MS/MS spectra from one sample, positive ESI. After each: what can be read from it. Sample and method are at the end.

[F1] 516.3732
51.9726:5 59.0489:100[C3H7O+] 60.0378:6 78.0692:6 89.0596:42[C4H9O2+] 102.9731:6 103.0746:11[C5H11O2+] 115.0744:11[C6H11O2+] 117.0908:67[C6H13O2+] 129.0908:66[C7H13O2+] 133.0855:58[C6H13O3+] 151.0957:9[C6H15O4+] 175.1314:9 182.8902:6 186.1503:6 187.1113:5[C13H15O+] 188.0731:6 247.8674:7 266.1716:12 304.9375:6 306.9009:9 380.4311:5 416.2728:6 498.2329:20 498.3175:25
Identity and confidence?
Likely formula C24H50O10 ([M+NH4]+, ion C24H54NO10+). A better scan would help confirm this. RT = 10.9 min

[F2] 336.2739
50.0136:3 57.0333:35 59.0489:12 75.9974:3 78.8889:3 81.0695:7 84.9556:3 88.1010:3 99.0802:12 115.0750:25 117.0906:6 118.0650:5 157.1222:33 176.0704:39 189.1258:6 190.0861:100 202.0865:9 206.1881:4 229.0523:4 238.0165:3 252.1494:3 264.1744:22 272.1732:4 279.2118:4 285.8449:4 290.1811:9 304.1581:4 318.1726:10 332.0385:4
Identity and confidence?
The ion is C17H38NO5+. A better scan would help confirm this. RT = 11.7 min

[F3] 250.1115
69.0696:5[C5H9+] 182.0493:100[C6H8N5S+ (C5H8 lost)] 190.1223:6 194.0494:12[C7H8N5S+ (C4H8 lost)] 250.1118:22[C11H16N5S+ (precursor)]
What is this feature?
[M+H]+ of C11H15N5S, probably N-(3-methylbut-2-enyl)-2-methylsulfanyl-7H-purin-6-amine, CSc1nc(NCC=C(C)C)c2[nH]cnc2n1. Class: Imidazopyrimidines. RT = 11.0 min.
Structure candidates for C11H15N5S [M+H]+, most likely first: N-(3-methylbut-2-enyl)-2-methylsulfanyl-7H-purin-6-amine, CSc1nc(NCC=C(C)C)c2[nH]cnc2n1 76%; none of these 24%

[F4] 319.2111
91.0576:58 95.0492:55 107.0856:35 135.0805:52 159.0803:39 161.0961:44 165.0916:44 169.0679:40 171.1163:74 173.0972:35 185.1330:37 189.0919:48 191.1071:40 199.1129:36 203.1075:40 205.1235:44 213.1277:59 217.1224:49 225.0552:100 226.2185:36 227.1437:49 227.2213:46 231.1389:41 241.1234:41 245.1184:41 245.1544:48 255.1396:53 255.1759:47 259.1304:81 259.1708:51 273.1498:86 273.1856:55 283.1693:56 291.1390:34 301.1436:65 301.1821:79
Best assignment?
The ion is C16H31O6+. Another ion of the same compound would help confirm this. RT = 11.8 min

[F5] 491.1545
149.0233:96[C8H5O3+] 150.0266:3 175.0386:4 193.0495:100[C10H9O4+] 194.0528:5 227.0526:16 255.0859:4[C12H15O6+] 281.1020:72[C14H17O6+] 282.1052:5 325.1261:3 341.0655:35[C18H13O7+] 342.0691:4 359.0761:14[C18H15O8+] 385.0919:39[C20H17O8+] 386.0952:4 429.1179:25[C22H21O9+ (C2H6O2 lost)] 429.2818:5 473.1436:9[C24H25O10+ (H2O lost)]
Which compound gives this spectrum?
[M+H]+ of C24H26O11; a weak lead is O=C(OCCO)c1ccc(C(=O)OCCOC(=O)c2ccc(C(=O)OCCOCCO)cc2)cc1 or something close to it. RT = 11.9 min.
Structure candidates for C24H26O11 [M+H]+, most likely first: O=C(OCCO)c1ccc(C(=O)OCCOC(=O)c2ccc(C(=O)OCCOCCO)cc2)cc1 24%; none of these 76%

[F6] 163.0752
105.0333:100[C7H5O+ (C3H6O lost)] 163.0746:64[C10H11O2+ (precursor)]
What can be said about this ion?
The ion is C10H11O2+. A better scan would help confirm this. RT = 11.4 min

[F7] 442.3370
57.0331:6[C3H5O+] 59.0489:100[C3H7O+] 115.0744:4 117.0909:73[C6H13O2+] 175.1332:9[C9H19O3+] 442.3363:17[C21H48NO8+ (precursor)]
What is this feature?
[M+NH4]+ of C21H44O8, probably PPG (7), CC(O)COC(C)COC(C)COC(C)COC(C)COC(C)COC(C)CO. RT = 11.4 min.
Structure candidates for C21H44O8 [M+NH4]+, most likely first: PPG (7), CC(O)COC(C)COC(C)COC(C)COC(C)COC(C)COC(C)CO 85%; CC(O)COCC(C)OCC(C)OCC(C)OCC(C)OCC(C)OCC(C)O 3%; none of these 12%

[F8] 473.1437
133.0283:4 149.0233:100[C8H5O3+] 150.0265:5 175.0389:16[C10H7O3+] 193.0495:66[C10H9O4+] 194.0529:5 219.0647:5[C12H11O4+] 263.0911:4[C14H15O5+] 341.0655:63[C18H13O7+] 342.0688:8 359.0761:45[C18H15O8+] 360.0792:6 385.0917:84[C20H17O8+ (C4H8O2 lost)] 386.0950:12 429.1179:39[C22H21O9+ (C2H4O lost)] 430.1212:6 473.1429:15[C24H25O10+ (precursor)]
Best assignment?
[M+H]+ of C24H24O10; a weak lead is O=C1OCCOCCOC(=O)c2cccc(c2)C(=O)OCCOCCOC(=O)c2cccc1c2 or something close to it. Class: Carboxylic acids and derivatives. RT = 11.9 min.
Structure candidates for C24H24O10 [M+H]+, most likely first: O=C1OCCOCCOC(=O)c2ccc(cc2)C(=O)OCCOCCOC(=O)c2ccc1cc2 30%; O=C1OCCOCCOC(=O)c2cccc(c2)C(=O)OCCOCCOC(=O)c2cccc1c2 10%; O=C1OCCOCCOC(=O)c2ccccc2C(=O)OCCOCCOC(=O)c2ccccc21 5%; none of these 55%

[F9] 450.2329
111.0439:5[C6H7O2+] 129.0545:5[C6H9O3+] 155.0702:100[C8H11O3+] 173.0808:24[C8H13O4+] 217.1070:23[C10H17O5+] 261.1331:5[C12H21O6+] 345.1548:3 389.1806:12[C18H29O9+ (C2H7NO lost)] 433.2069:20[C20H33O10+ (NH3 lost)]
Best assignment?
[M+NH4]+ of C20H32O10, probably 1,4,7,14,17,20-hexaoxacyclohexacosane-8,13,21,26-tetrone, O=C1CCCCC(=O)OCCOCCOC(=O)CCCCC(=O)OCCOCCO1. RT = 11.9 min.
Structure candidates for C20H32O10 [M+NH4]+, most likely first: 1,4,7,14,17,20-hexaoxacyclohexacosane-8,13,21,26-tetrone, O=C1CCCCC(=O)OCCOCCOC(=O)CCCCC(=O)OCCOCCO1 72%; none of these 28%

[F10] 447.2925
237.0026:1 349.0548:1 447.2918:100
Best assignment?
The ion is C21H44NaO8+. Another ion of the same compound would help confirm this. RT = 11.7 min

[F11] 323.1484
69.0697:12[C5H9+] 133.0284:7[C8H5O2+] 147.1165:5[C11H15+] 149.0233:100[C8H5O3+] 176.0705:45 177.0742:16 189.0546:16[C11H9O3+] 193.0496:52[C10H9O4+] 207.0653:26[C11H11O4+] 217.0859:48[C13H13O3+] 255.0861:23[C12H15O6+ (C5H8 lost)] 261.1119:11[C15H17O4+ (C2H6O2 lost)] 323.1480:23[C17H23O6+ (precursor)]
What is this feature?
Likely formula C17H22O6 ([M+H]+, ion C17H23O6+). RT = 10.8 min

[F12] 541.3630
98.0959:1 110.0961:1[C7H12N+] 112.1118:1 121.1011:1 124.1118:1[C8H14N+] 135.0801:1 150.1276:1[C10H16N+] 151.1112:1[C10H15O+] 152.1431:1[C10H18N+] 159.1162:1 177.0909:1[C11H13O2+] 179.1067:1 187.0750:1 190.1587:1 208.1692:1[C13H22NO+] 230.1902:1 246.1848:1[C16H24NO+] 248.2015:2[C16H26NO+] 260.2010:1 280.2268:1 302.2466:1[C20H32NO+] 319.2755:1 320.2577:1[C20H34NO2+] 451.2917:2 469.3062:2[C28H41N2O4+ (C4H8O lost)] 471.3216:3[C28H43N2O4+ (C4H6O lost)] 472.3238:1 477.3091:1[C30H41N2O3+ (C2H8O2 lost)] 481.3034:1 495.3210:1[C30H43N2O4+ (C2H6O lost)] 497.3700:1 499.3163:2[C29H43N2O5+ (C3H6 lost)] 500.3205:1 523.3523:19[C32H47N2O4+ (H2O lost)] 524.3551:6 541.3627:100[C32H49N2O5+ (precursor)]
Annotation?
Likely formula C32H48N2O5 ([M+H]+, ion C32H49N2O5+). RT = 11.2 min

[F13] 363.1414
81.0699:4[C6H9+] 91.0541:5[C7H7+] 107.0852:4[C8H11+] 119.0854:4[C9H11+] 121.1008:4[C9H13+] 133.1011:6[C10H13+] 135.0804:6[C9H11O+] 137.0595:4[C8H9O2+] 145.1009:5[C11H13+] 157.1003:5[C12H13+] 161.0594:29[C10H9O2+] 161.0954:4[C11H13O+] 163.0750:5[C10H11O2+] 169.1010:4[C13H13+] 171.1164:4[C13H15+] 185.1317:4[C14H17+] 193.0847:4[C11H13O3+] 199.1107:5[C14H15O+] 225.1279:4[C16H17O+] 227.1432:4[C16H19O+] 229.1217:5[C15H17O2+] 239.1424:5 243.1023:4 243.1371:8[C16H19O2+] 257.1156:5 257.1531:9 270.2424:8 271.1336:5 271.1696:4 285.1454:8[C16H22NaO3+ (CH2O4 lost)] 299.1639:10 303.1603:4 317.1755:9 327.1580:4 345.1695:8 363.1419:100[C17H24NaO7+ (precursor)]
Which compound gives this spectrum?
Tentative composition C17H24NaO7+. A better scan would help confirm this. RT = 10.8 min

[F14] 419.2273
73.0649:6[C4H9O+] 81.0697:6[C6H9+] 101.0593:34[C5H9O2+] 111.0441:28[C6H7O2+] 119.0857:8[C9H11+] 123.0806:6[C8H11O+] 129.0544:100[C6H9O3+] 133.1009:7[C10H13+] 137.0597:6[C8H9O2+] 137.0967:7[C9H13O+] 145.1010:6[C11H13+] 147.0649:98[C6H11O4+] 149.0234:11[C8H5O3+] 161.0971:7 163.0755:8[C10H11O2+] 173.0964:6[C12H13O+] 183.1015:24[C10H15O3+] 201.1119:69[C10H17O4+] 203.1073:19[C13H15O2+] 205.1227:6[C13H17O2+] 211.1119:7[C15H15O+] 213.1278:6[C15H17O+] 214.0490:6 217.0867:6 231.1355:5 235.1501:6 267.1384:7 281.1526:7 295.1714:6 341.1740:8 355.1526:7 355.1917:7 383.1848:4 383.3272:7 397.2579:4 401.1964:8
Identity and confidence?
[M+H]+ of C20H34O9; best candidate, uncertain: (AA-BD)2 linear, O=C(O)CCCCC(=O)OCCCCOC(=O)CCCCC(=O)OCCCCO. RT = 12.0 min.
Structure candidates for C20H34O9 [M+H]+, most likely first: (AA-BD)2 linear, O=C(O)CCCCC(=O)OCCCCOC(=O)CCCCC(=O)OCCCCO 57%; none of these 43%

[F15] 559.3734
523.3533:6[C32H47N2O4+ (2 H2O lost)] 524.3561:2 541.3635:61[C32H49N2O5+ (H2O lost)] 542.3666:22 559.3741:100[C32H51N2O6+ (precursor)]
Identity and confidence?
Tentative composition C32H51N2O6+. RT = 11.4 min.
Structure candidates for C32H50N2O6 [M+H]+, most likely first: CC1CC(C)CC(C)C(O)C(C#N)=CC=CCC(C2CCCC2C(=O)N2CCOCC2)OC(=O)CC(O)C(C)C1 12%; CC1(C)CC(C(CC(=O)O)NC(=O)CON=C2C=C3CCC4C(CCC5(C)C4CCC5(C)O)C3(C)CC2)CCO1 4%; none of these 84%

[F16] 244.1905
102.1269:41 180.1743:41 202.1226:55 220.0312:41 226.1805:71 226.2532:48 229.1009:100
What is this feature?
The ion is C13H26NO3+. A better scan would help confirm this. RT = 11.8 min

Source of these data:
Source given for the study: environmental samples
MS platform: Q Exactive
Preparation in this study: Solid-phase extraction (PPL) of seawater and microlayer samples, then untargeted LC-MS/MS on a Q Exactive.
Material: dissolved organic matter
Setting: seaspray mesocosm
Extract: solid-phase extraction (PPL)
Study: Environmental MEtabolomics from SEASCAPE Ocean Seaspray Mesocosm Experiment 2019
